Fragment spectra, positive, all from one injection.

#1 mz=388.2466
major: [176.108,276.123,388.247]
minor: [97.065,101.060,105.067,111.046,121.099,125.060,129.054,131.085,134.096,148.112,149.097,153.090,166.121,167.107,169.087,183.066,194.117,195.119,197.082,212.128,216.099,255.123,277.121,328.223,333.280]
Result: Composition C21H35NNaO4+; not identified further. Another ion of the same compound would help confirm this. RT = 346 s

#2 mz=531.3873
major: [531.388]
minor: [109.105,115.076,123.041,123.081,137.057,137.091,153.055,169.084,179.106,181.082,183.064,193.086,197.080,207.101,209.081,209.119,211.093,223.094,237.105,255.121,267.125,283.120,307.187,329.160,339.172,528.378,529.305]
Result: Not annotated. RT = 349 s

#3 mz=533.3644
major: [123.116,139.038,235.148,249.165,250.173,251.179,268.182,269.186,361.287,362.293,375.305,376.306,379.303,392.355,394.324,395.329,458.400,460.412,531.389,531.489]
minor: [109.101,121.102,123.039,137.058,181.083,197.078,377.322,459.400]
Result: Low-mass fragments fit 109.101 C8H13+. RT = 369 s

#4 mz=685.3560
major: [272.068 [C15H12O5+•],287.091 [C16H15O5+],299.055 [C16H11O6+],300.057,331.084,337.276]
minor: [109.102 [C8H13+],123.041,137.058,153.054 [C8H9O3+],177.092 [C11H13O2+],181.083 [C8H14NaO3+],193.085 [C11H13O3+],195.101 [C11H15O3+],197.078 [C8H14NaO4+],209.078 [C9H14NaO4+],223.094 [C10H16NaO4+],237.109 [C11H18NaO4+],253.103,255.121,271.060 [C15H11O5+],288.096,323.151,329.160 [C16H25O7+],338.273,339.141 [C15H24NaO7+],341.163,367.170 [C26H23O2+]]
Result: Ion formula probably C36H54NaO11+. RT = 376 s

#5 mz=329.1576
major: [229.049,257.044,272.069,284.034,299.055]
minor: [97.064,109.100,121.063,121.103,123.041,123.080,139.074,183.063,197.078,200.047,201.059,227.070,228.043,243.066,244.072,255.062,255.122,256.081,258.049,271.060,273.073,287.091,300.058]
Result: Low-mass fragments fit 123.080 C8H11O+, 97.064 C6H9O+. RT = 391 s

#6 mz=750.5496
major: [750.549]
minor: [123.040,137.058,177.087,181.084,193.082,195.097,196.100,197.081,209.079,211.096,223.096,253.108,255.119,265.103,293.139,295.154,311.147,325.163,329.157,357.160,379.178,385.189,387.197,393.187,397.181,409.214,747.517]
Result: Composition C41H77NNaO9+; not identified further. Another ion of the same compound would help confirm this. RT = 431 s

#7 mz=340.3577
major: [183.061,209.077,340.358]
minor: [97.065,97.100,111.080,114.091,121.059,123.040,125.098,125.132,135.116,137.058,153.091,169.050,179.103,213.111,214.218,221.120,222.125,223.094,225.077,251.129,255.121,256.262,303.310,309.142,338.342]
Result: Low-mass fragments fit 135.116 C10H15+, 125.132 C9H17+, 97.065 C6H9O+. RT = 439 s

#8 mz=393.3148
major: [253.159 [C18H21O+ (loss of C10H20)],268.182 [C19H24O+•],269.186,393.316 [precursor]]
minor: [69.071,95.085 [C7H11+],97.064,109.101,155.084,171.115,173.096,183.117 [C14H15+],197.132 [C15H17+ (loss of C13H24O)],199.109,209.132,211.149 [C16H19+ (loss of C12H22O)],213.127,214.134,215.142 [C15H19O+ (loss of C13H22)],224.155,226.170,227.143 [C16H19O+ (loss of C12H22)],241.159 [C17H21O+ (loss of C11H20)],242.162,254.162,267.175,270.188,335.181]
Result: Ion formula probably C28H41O+. This scan alone may not settle the call. RT = 443 s.
Structure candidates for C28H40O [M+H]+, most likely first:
- ergosta-4,6,8,22-tetraen-3-one, CC(C)C(C)C=CC(C)C1CCC2C3=C(CCC21C)C1(C)CCC(=O)C=C1C=C3 (0.19)
- not listed (0.81)

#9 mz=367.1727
major: [121.061 [C6H10NaO+],123.041,137.058 [C6H10NaO2+],165.051 [C7H10NaO3+],179.068 [C8H12NaO3+ (loss of C9H16O4)],179.104 [C9H16NaO2+ (loss of C8H12O5)],181.083 [C8H14NaO3+ (loss of C9H14O4)],183.063 [C7H12NaO4+ (loss of C10H16O3)],193.082,209.077,237.111 [C13H17O4+ (loss of C4H11NaO3)],251.090,255.122 [C13H19O5+ (loss of C4H9NaO2)],284.300,307.151 [C15H24NaO5+ (loss of C2H4O2)],312.326,365.193,367.168]
minor: [163.071,180.074,195.099 [C9H16NaO3+ (loss of C8H12O4)],207.101 [C12H15O3+ (loss of C5H13NaO4)],235.095 [C11H16NaO4+ (loss of C6H12O3)],235.128,263.126 [C13H20NaO4+ (loss of C4H8O3)],291.122,309.165,365.144]
Result: Ion formula probably C17H28NaO7+. The call may need more than this one scan. RT = 455 s

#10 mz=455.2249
major: [123.041,137.057 [C6H10NaO2+],163.074 [C8H12NaO2+],165.052 [C7H10NaO3+],179.105,181.084 [C8H14NaO3+],183.063 [C7H12NaO4+],193.084,195.100 [C9H16NaO3+],197.080,209.079 [C9H14NaO4+],223.093 [C10H16NaO4+],237.110 [C11H18NaO4+],251.089 [C11H16NaO5+],251.127 [C14H19O4+],253.143 [C14H21O4+],255.122 [C13H19O5+],265.103,267.120 [C12H20NaO5+ (loss of C9H16O4)],269.136 [C12H22NaO5+ (loss of C9H14O4)],277.140 [C14H22NaO4+ (loss of C7H14O5)],295.155,323.153,325.163 [C15H26NaO6+ (loss of C6H10O3)],339.179 [C18H27O6+ (loss of C3H9NaO3)],453.253,455.226 [precursor]]
minor: [253.103]
Result: Ion C21H36NaO9+, likely [M+Na]+ of C21H36O9; structure open. This scan alone may not settle the call. RT = 482 s

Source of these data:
Sample origin: Pseudogymnoascus pannorum
MS platform: impact HD
Preparation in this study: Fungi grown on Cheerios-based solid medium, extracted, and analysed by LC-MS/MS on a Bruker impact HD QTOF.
Medium: Cheerios-based medium
Material: fungal culture extract
Dataset: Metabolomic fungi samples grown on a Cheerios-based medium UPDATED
Tags: Metabolomic, fungi, Microbes, Cheerios
